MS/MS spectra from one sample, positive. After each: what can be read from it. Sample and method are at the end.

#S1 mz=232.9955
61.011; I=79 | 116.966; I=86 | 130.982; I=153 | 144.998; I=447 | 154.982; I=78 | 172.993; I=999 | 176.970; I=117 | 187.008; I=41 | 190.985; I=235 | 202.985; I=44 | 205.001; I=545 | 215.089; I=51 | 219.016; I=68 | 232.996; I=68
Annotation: Neutral losses: CO to 205.001, C2H2O to 190.985. No formula scored well. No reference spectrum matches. Retention time: 5.1 min.

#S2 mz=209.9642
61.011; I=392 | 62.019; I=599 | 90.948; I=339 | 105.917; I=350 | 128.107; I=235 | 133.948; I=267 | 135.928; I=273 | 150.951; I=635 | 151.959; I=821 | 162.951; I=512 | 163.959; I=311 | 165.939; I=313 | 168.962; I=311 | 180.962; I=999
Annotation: Reads as inorganic or metal-containing ion. Retention time: 5.1 min.

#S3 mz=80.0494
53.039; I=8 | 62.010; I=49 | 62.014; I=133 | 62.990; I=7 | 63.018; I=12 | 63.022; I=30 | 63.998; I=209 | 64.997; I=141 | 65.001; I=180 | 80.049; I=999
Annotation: Ion formula probably C5H6N+. Retention time: 5.1 min.

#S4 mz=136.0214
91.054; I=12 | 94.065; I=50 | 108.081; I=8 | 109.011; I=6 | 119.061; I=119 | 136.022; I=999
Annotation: Ion formula probably C7H6NS+. Retention time: 5.1 min.

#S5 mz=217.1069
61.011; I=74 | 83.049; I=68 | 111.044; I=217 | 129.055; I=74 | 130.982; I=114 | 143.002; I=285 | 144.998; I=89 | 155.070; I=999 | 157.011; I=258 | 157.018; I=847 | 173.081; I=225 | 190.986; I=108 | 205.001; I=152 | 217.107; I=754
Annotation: Ion formula C10H17O5+; adduct and structure open. This scan alone may not settle the call. Retention time: 5.1 min.

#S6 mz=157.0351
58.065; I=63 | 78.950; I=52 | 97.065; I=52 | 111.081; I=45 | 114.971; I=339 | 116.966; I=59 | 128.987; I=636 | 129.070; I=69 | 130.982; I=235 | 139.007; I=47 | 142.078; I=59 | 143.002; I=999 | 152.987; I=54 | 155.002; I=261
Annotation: Ion formula probably C4H13O2S2+. Another ion of the same compound would help confirm this. Retention time: 5.1 min.

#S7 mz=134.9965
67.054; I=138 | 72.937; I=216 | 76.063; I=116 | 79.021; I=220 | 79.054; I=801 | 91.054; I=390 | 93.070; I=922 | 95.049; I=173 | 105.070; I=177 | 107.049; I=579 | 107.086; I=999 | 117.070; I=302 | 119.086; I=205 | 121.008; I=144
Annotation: No formula scored well. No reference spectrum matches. Retention time: 5.1 min.

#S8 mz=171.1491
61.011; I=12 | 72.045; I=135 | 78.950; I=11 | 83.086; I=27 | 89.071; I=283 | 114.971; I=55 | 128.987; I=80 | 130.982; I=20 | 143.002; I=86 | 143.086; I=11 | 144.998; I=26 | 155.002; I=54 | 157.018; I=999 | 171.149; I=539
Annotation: Ion formula probably C9H19N2O+. Some main peaks are unassigned, so the spectrum may be mixed. Retention time: 5.2 min.

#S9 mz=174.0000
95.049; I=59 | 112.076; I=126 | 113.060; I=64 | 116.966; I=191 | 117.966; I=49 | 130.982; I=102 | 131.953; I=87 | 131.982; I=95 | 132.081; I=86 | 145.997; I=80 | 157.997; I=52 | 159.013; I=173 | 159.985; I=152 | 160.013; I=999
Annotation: No formula scored well. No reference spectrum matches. Retention time: 5.2 min.

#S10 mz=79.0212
61.011; I=221 "C2H5S+ (H2O lost)" | 62.019; I=57 | 62.990; I=23 | 63.998; I=666 | 79.021; I=999 "precursor"
Annotation: [M+H]+ of C2H6OS: Dimethyl sulfoxide, C[S+](C)[O-]. Retention time: 5.2 min.
Candidates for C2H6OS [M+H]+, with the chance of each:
Dimethyl sulfoxide, C[S+](C)[O-] 90%
not listed 10%

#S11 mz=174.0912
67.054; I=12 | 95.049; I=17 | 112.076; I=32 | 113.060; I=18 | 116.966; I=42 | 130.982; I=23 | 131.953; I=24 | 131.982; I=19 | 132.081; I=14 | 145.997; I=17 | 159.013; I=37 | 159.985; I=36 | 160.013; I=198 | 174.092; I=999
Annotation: Small ions: 132.081 C9H10N+, 95.049 C6H7O+, 67.054 C5H7+. No formula scored well. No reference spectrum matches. Retention time: 5.2 min.

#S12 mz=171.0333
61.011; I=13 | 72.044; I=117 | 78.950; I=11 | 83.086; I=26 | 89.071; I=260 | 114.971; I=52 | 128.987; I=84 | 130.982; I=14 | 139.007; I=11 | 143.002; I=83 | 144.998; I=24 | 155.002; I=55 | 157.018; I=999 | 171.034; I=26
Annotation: Probably not a sample metabolite as such: calcium adduct ion, CaC7H10NNa+. Retention time: 5.2 min.

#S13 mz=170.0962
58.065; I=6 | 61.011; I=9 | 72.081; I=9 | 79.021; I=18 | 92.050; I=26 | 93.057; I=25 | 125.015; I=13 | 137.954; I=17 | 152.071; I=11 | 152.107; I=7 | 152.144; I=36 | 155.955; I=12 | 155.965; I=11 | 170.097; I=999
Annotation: Ion formula C12H12N+; adduct and structure open. Retention time: 5.2 min.

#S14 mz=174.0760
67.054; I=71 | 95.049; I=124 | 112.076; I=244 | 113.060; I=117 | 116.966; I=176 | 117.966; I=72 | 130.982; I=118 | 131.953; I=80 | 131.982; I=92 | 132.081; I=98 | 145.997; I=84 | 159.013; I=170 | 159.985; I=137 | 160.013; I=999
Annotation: Ion formula C7H12NO4+; adduct and structure open. Another ion of the same compound would help confirm this. Retention time: 5.2 min.

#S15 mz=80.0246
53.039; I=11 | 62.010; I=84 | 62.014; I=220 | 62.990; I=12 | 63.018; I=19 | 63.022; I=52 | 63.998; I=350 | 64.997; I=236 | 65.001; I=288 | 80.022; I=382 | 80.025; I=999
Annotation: Ion formula C2H7OS+; adduct and structure open. The selected precursor is its M+1 isotope peak. Retention time: 5.2 min.

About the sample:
Acquired on: Q Exactive HF
Run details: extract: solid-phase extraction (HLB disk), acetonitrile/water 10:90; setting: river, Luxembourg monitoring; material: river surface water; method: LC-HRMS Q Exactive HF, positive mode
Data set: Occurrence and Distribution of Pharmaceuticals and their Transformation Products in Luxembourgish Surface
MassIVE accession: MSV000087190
